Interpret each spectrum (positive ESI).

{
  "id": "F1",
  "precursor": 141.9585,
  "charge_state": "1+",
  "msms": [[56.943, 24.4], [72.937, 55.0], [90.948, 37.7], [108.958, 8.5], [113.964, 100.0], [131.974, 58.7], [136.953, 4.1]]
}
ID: Reads as inorganic or metal-containing ion. Eluted at 394 s.

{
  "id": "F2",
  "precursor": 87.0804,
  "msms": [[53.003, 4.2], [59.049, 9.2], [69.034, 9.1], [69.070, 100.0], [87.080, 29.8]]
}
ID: C5H11O+; most likely C5H10O as [M+H]+. No structure assigned. Likely class: Organooxygen compounds. A better scan would help confirm this. Eluted at 397 s.
Possible structures for C5H10O [M+H]+ (probability): 0.31 Cyclopentanol, OC1CCCC1; 0.05 2-methyl-3-buten-2-ol, C=CC(C)(C)O; 0.64 other
Fragment ions: 59.049 = C3H7O+ loss of C2H4; 69.070 = C5H9+ loss of H2O; 87.080 = C5H11O+ precursor

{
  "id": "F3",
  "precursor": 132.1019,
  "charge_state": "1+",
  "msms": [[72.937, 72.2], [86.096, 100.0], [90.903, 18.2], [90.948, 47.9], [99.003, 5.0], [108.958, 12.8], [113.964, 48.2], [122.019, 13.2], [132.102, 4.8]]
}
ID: [M+H]+ of C6H13NO2; a weak lead is Leucine, CC(C)CC(N)C(=O)O or something close to it. Some main peaks are unassigned, so the spectrum may be mixed. Eluted at 394 s.

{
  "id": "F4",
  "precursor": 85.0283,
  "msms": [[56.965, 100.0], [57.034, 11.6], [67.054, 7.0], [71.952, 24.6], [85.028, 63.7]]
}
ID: C4H5O2+; most likely C4H4O2 as [M+H]+. No structure assigned. Eluted at 395 s.

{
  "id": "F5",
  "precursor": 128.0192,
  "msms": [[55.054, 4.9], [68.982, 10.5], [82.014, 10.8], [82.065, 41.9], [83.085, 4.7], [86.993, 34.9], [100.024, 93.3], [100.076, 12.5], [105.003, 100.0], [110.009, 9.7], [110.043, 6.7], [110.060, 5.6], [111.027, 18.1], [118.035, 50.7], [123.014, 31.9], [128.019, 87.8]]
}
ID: Probably not a sample metabolite as such: magnesium adduct ion, MgC3H6NO3+. Eluted at 397 s.

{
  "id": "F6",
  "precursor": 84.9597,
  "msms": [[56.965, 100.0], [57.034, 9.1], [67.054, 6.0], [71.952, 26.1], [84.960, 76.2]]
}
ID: Losses from the precursor: CO to 56.965. No formula scored well. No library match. Eluted at 393 s.

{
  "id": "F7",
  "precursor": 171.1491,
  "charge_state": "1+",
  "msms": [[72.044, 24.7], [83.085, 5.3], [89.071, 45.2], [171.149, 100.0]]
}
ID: C9H19N2O+; most likely C9H18N2O as [M+H]+. No structure assigned. Eluted at 394 s.
Possible structures for C9H18N2O [M+H]+ (probability): 0.28 3-Cyclohexyl-1,1-dimethylurea, CN(C)C(=O)NC1CCCCC1; 0.72 other
Fragment ions: 72.044 = C3H6NO+ loss of C6H13N; 83.085 = C6H11+ loss of C3H8N2O; 89.071 = C3H9N2O+ loss of C6H10; 171.149 = C9H19N2O+ precursor

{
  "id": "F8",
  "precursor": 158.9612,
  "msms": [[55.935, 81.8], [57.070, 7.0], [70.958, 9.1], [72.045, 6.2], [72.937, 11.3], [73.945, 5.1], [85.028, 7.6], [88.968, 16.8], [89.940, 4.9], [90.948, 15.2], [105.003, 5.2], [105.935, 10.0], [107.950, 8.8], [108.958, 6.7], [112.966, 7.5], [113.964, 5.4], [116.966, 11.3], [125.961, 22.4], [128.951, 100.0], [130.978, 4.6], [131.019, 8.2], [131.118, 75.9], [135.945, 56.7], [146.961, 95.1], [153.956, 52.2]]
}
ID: Reads as inorganic or metal-containing ion. Eluted at 396 s.

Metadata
Source: Homo sapiens
Run details: method: LC-MS/MS positive, data-dependent MS2 setting IE0; material: stool; extract: wet; treatment: vegan diet
Dataset: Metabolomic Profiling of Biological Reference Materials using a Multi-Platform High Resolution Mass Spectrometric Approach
